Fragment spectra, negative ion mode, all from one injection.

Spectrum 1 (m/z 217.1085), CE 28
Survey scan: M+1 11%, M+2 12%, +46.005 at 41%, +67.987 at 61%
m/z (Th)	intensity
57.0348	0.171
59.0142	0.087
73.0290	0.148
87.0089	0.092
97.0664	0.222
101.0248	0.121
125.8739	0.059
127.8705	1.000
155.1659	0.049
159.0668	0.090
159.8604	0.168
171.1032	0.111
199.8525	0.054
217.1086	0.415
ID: The ion is C10H17O5-. RT 67 s.

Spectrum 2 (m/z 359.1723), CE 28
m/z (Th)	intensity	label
57.0349	0.419	C3H5O-
59.0141	0.860	C2H3O2-
83.9566	0.284
87.0088	0.912	C3H3O3-
99.0456	0.348	C5H7O2-
110.8444	0.276
112.9858	0.933
143.0719	0.266	C7H11O3-
150.1819	0.276
216.9639	0.348
300.9473	0.271
313.1288	0.396	C15H21O7- (C2H6O lost)
313.1646	0.595
359.1706	1.000	precursor
ID: Tentative composition C17H27O8-. The spectrum may be mixed. RT 67 s.

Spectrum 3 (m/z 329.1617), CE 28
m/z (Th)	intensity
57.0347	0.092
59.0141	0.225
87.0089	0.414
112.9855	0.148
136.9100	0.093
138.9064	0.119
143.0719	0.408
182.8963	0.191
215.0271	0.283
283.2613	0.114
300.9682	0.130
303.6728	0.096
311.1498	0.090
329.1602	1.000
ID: Tentative composition C16H25O7-. This ion alone may not settle the call. The spectrum may be mixed. RT 69 s.

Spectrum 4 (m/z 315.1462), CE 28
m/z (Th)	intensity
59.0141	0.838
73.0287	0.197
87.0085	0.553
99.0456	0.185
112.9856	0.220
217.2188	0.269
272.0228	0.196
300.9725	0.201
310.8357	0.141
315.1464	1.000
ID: By mass alone: 99.0456 C5H7O2-, 87.0085 C3H3O3-, 59.0141 C2H3O2-. The spectrum may be mixed. RT 69 s.

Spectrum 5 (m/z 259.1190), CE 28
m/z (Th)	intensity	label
57.0349	0.159	C3H5O-
59.0141	0.522	C2H3O2-
73.0290	0.103	C3H5O2-
87.0089	0.738	C3H3O3-
95.0510	0.091	C6H7O-
99.0457	0.110	C5H7O2-
102.9490	0.480
111.0822	0.103	C7H11O-
112.9860	0.260
113.0618	0.073	C6H9O2-
115.0242	0.071
146.9391	0.648
190.9286	0.182
259.1189	1.000	precursor
ID: Tentative composition C12H19O6-. The call may need more than this one scan. The spectrum may be mixed. RT 70 s.

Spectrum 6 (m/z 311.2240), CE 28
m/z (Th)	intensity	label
57.0346	0.059	C3H5O-
59.0140	0.076	C2H3O2-
65.0967	0.063
99.8508	0.062
145.9174	0.053
150.9353	0.059
174.9555	0.077
267.1961	0.082	C16H27O3- (C2H4O lost)
293.2129	0.209	C18H29O3- (H2O lost)
294.2595	0.053
311.2238	1.000	precursor
ID: Ion C18H31O4-, likely [M-H]- of C18H32O4; structure open. The spectrum may be mixed. RT 70 s.

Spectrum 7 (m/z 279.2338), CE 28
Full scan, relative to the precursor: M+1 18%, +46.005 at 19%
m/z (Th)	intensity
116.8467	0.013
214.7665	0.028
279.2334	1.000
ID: The ion is C18H31O2-. This scan alone may not settle the call. RT 73 s.

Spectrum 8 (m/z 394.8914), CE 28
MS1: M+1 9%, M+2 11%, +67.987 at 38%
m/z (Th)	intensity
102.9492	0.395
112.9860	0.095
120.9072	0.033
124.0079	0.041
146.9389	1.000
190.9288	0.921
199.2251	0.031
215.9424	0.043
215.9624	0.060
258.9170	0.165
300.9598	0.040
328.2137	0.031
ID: Likely inorganic or metal-containing ion. RT 76 s.

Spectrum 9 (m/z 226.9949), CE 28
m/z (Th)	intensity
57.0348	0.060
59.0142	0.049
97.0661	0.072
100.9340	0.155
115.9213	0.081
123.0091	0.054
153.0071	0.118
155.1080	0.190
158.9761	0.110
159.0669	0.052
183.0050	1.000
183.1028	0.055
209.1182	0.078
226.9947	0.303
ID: Tentatively 3,5-Dinitrosalicylic acid, O=C(O)c1cc([N+](=O)[O-])cc([N+](=O)[O-])c1O (C7H4N2O7, [M-H]-). The spectrum may be mixed. RT 77 s.
Possible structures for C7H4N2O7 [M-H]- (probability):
3,5-Dinitrosalicylic acid, O=C(O)c1cc([N+](=O)[O-])cc([N+](=O)[O-])c1O (58%)
4-hydroxy-3,5-dinitrobenzoic acid, O=C(O)c1cc([N+](=O)[O-])c(O)c([N+](=O)[O-])c1 (7%)
2-hydroxy-4,6-dinitrobenzoic acid, O=C(O)c1c(O)cc([N+](=O)[O-])cc1[N+](=O)[O-] (4%)
other (31%)

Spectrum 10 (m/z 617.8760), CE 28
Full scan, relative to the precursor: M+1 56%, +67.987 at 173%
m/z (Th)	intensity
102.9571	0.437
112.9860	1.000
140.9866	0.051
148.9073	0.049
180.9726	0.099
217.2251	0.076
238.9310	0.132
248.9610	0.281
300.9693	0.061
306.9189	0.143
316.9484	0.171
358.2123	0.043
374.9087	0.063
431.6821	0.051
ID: Likely inorganic or metal-containing ion. RT 78 s.

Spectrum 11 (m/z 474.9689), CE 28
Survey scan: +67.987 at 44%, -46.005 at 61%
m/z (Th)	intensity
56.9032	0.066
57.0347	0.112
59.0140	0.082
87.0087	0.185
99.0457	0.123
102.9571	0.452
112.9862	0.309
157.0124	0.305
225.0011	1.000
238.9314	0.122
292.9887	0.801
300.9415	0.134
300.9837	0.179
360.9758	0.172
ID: By mass alone: 99.0457 C5H7O2-, 87.0087 C3H3O3-, 59.0140 C2H3O2-, 57.0347 C3H5O-. RT 78 s.

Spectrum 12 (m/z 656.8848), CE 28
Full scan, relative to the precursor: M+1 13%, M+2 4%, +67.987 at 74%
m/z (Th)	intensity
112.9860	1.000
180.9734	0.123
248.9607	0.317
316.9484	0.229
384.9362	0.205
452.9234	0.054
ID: Likely inorganic or metal-containing ion. RT 79 s.

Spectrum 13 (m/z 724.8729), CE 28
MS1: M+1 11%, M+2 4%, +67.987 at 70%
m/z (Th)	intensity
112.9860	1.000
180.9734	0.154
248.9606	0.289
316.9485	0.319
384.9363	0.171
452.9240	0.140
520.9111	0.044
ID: Reads as salt cluster ion (C11H7O18F6Na8-). RT 79 s.

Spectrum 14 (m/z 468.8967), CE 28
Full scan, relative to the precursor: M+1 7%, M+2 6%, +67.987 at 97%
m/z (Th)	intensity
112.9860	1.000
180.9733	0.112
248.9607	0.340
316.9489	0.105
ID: Reads as salt cluster ion (C7H3O10F6Na3K-). RT 79 s.

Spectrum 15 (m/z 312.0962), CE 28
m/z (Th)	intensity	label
87.0088	0.077	C3H3O3-
92.9280	0.032
102.9571	0.041
131.8570	0.032
134.0475	1.000	C5H4N5-
244.0291	0.036
245.1007	0.037
266.0897	0.093	C10H12N5O4- (CH2O2 lost)
300.9573	0.123
ID: The ion is C11H14N5O6-. This scan alone may not settle the call. RT 82 s.

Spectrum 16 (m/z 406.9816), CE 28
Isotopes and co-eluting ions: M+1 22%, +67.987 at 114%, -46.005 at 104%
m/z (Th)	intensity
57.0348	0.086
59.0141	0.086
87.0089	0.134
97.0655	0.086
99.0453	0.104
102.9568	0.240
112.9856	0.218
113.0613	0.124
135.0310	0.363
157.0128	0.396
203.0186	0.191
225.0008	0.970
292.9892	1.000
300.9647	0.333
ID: By mass alone: 113.0613 C6H9O2-, 99.0453 C5H7O2-, 87.0089 C3H3O3-, 59.0141 C2H3O2-, 57.0348 C3H5O-. RT 83 s.

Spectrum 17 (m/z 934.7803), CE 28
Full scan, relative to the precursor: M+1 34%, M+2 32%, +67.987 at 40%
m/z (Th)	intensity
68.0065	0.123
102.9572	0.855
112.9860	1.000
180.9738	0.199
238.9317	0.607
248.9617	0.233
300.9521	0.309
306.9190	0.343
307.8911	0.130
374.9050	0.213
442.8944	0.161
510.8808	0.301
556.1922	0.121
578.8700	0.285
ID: Reads as salt cluster ion (C13H13O26ClNa12K-). RT 83 s.

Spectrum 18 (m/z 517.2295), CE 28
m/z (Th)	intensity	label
57.0348	0.412	C3H5O-
59.0141	0.438	C2H3O2-
68.9949	0.200
73.0290	0.209	C3H5O2-
87.0089	1.000	C3H3O3-
97.0661	0.560	C6H9O-
99.0454	0.418	C5H7O2-
112.9859	0.535
113.0612	0.347	C6H9O2-
127.0407	0.180	C6H7O3-
139.0770	0.183	C8H11O2-
143.0717	0.404	C7H11O3-
201.0769	0.172	C9H13O5-
213.1136	0.400	C11H17O4-
ID: Tentative composition C24H37O12-. The spectrum may be mixed. RT 91 s.

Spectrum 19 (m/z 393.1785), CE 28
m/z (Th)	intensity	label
57.0348	1.000	C3H5O-
59.0141	0.472	C2H3O2-
61.9880	0.135
71.0132	0.214	C3H3O2-
73.0289	0.397	C3H5O2-
87.0089	0.370	C3H3O3-
87.0450	0.123	C4H7O2-
95.0504	0.149	C6H7O-
97.0663	0.432	C6H9O-
99.0455	0.479	C5H7O2-
111.0453	0.118	C6H7O2-
112.9857	0.186
113.0612	0.375	C6H9O2-
347.1703	0.198	C16H27O8- (CH2O2 lost)
ID: Tentative composition C17H29O10-. This ion alone may not settle the call. The spectrum may be mixed. RT 91 s.

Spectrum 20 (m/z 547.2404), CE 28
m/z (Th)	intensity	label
57.0348	0.430	C3H5O-
59.0141	0.465	C2H3O2-
73.0289	0.226	C3H5O2-
87.0088	1.000	C3H3O3-
97.0662	0.438	C6H9O-
99.0454	0.450	C5H7O2-
112.9859	0.505
113.0611	0.379	C6H9O2-
143.0719	0.294	C7H11O3-
185.0816	0.217	C9H13O4-
213.1134	0.652	C11H17O4-
465.2646	0.259
483.2756	0.429
501.2861	0.468
ID: Tentative composition C25H39O13-. The spectrum may be mixed. RT 92 s.

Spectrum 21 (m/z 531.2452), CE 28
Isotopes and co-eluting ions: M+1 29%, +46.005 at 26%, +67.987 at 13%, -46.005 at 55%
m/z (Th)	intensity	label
57.0348	0.342	C3H5O-
59.0141	0.383	C2H3O2-
73.0289	0.168	C3H5O2-
87.0090	0.756	C3H3O3-
97.0662	0.304	C6H9O-
99.0455	0.275	C5H7O2-
112.9859	0.376
113.0611	0.253	C6H9O2-
125.0610	0.132	C7H9O2-
127.0409	0.159	C6H7O3-
143.0720	0.228	C7H11O3-
185.0818	0.161	C9H13O4-
213.0737	0.151
213.1137	1.000	C11H17O4-
ID: Tentative composition C25H39O12-. The call may need more than this one scan. RT 92 s.

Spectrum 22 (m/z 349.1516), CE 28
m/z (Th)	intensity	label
57.0348	0.714	C3H5O-
59.0140	0.502	C2H3O2-
71.0130	0.296	C3H3O2-
73.0288	0.882	C3H5O2-
87.0088	0.794	C3H3O3-
95.0504	0.268	C6H7O-
97.0662	0.586	C6H9O-
99.0454	0.654	C5H7O2-
112.9859	0.476
113.0611	0.687	C6H9O2-
212.9511	0.369
213.1139	1.000	C11H17O4-
281.1014	0.738
303.1826	0.310
ID: Tentative composition C15H25O9-. This ion alone may not settle the call. The spectrum may be mixed. RT 93 s.

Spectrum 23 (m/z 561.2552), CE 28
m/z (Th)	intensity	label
57.0348	0.393	C3H5O-
59.0141	0.357	C2H3O2-
68.9949	0.163
73.0287	0.183	C3H5O2-
87.0089	0.751	C3H3O3-
95.0505	0.143	C6H7O-
97.0661	0.357	C6H9O-
99.0455	0.343	C5H7O2-
112.9860	0.452
113.0612	0.273	C6H9O2-
143.0717	0.264	C7H11O3-
185.0823	0.148	C9H13O4-
212.7875	0.201
213.1136	1.000	C11H17O4-
ID: Tentative composition C26H41O13-. The spectrum may be mixed. RT 93 s.

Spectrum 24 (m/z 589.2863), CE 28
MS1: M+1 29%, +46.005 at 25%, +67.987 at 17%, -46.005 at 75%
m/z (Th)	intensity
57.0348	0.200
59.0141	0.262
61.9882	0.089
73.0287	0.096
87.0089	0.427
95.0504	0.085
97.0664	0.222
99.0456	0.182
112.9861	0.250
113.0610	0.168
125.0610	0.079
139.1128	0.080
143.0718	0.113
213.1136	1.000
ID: By mass alone: 143.0718 C7H11O3-, 139.1128 C9H15O-, 125.0610 C7H9O2-, 113.0610 C6H9O2-, 99.0456 C5H7O2-, 97.0664 C6H9O-, 95.0504 C6H7O-, 87.0089 C3H3O3-, 59.0141 C2H3O2-, 57.0348 C3H5O-. RT 94 s.

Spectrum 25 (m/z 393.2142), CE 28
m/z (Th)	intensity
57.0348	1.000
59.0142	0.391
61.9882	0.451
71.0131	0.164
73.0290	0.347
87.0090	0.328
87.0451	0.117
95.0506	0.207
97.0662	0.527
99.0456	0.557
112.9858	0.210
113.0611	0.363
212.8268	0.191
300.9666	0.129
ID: Tentative formulas, best first: C18H33O9- (score 0.80, explains 64%); C19H29N4O5- (score 0.08, explains 72%). Under C18H33O9-: fragments: 113.0611 C6H9O2-, 99.0456 C5H7O2-, 97.0662 C6H9O-, 95.0506 C6H7O-, 87.0451 C4H7O2-, 87.0090 C3H3O3-, 73.0290 C3H5O2-, 71.0131 C3H3O2-, 59.0142 C2H3O2-, 57.0348 C3H5O-. The spectrum may be mixed. RT 97 s.

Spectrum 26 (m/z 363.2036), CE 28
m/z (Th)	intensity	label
57.0348	1.000	C3H5O-
59.0142	0.296	C2H3O2-
61.9883	0.231
71.0132	0.114	C3H3O2-
73.0288	0.223	C3H5O2-
87.0088	0.176	C3H3O3-
95.0504	0.250	C6H7O-
97.0662	0.522	C6H9O-
99.0455	0.287	C5H7O2-
111.0461	0.103	C6H7O2-
112.9860	0.098
113.0613	0.679	C6H9O2-
317.1617	0.118	C15H25O7- (C2H6O lost)
317.1975	0.119	C16H29O6- (CH2O2 lost)
ID: Tentative composition C17H31O8-. The call may need more than this one scan. The spectrum may be mixed. RT 102 s.

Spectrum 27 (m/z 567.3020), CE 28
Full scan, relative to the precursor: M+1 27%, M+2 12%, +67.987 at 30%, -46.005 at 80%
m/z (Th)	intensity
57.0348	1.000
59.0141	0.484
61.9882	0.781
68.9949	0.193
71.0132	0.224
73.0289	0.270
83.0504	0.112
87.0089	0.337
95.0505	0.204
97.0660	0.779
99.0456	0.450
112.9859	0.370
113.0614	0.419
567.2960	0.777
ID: By mass alone: 113.0614 C6H9O2-, 99.0456 C5H7O2-, 97.0660 C6H9O-, 95.0505 C6H7O-, 87.0089 C3H3O3-, 83.0504 C5H7O-, 59.0141 C2H3O2-, 57.0348 C3H5O-. Tentative formulas, best first: C31H43N4O4S- (score 0.10, explains 87%). RT 105 s.

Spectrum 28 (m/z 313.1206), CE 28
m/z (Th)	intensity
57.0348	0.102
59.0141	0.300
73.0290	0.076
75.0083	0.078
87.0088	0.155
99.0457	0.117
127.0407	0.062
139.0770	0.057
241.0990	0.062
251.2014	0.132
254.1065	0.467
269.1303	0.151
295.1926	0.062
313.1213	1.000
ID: Mass differences fit CO2 to 269.1303. By mass alone: 139.0770 C8H11O2-, 127.0407 C6H7O3-, 99.0457 C5H7O2-, 87.0088 C3H3O3-, 75.0083 C2H3O3-, 73.0290 C3H5O2-, 59.0141 C2H3O2-, 57.0348 C3H5O-. Tentative formulas, best first: C17H17N2O4- (score 0.20, explains 83%). The spectrum may be mixed. RT 107 s.

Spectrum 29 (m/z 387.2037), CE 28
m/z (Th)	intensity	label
57.0347	0.435	C3H5O-
59.0141	0.649	C2H3O2-
61.9882	0.196
73.0287	0.196	C3H5O2-
87.0090	0.512	C3H3O3-
95.0502	0.151	C6H7O-
97.0660	0.375	C6H9O-
99.0453	0.256	C5H7O2-
112.9858	0.314
113.0611	0.412	C6H9O2-
143.0714	0.213	C7H11O3-
341.1591	0.151
341.1989	0.153
387.2052	1.000	precursor
ID: Tentative composition C19H31O8-. This ion alone may not settle the call. The spectrum may be mixed. RT 107 s.

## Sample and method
Source: Mus musculus
MS platform: Thermo Q Exactive HF hybrid Orbitrap
Medium: standard chow diet
Material: liver
Title: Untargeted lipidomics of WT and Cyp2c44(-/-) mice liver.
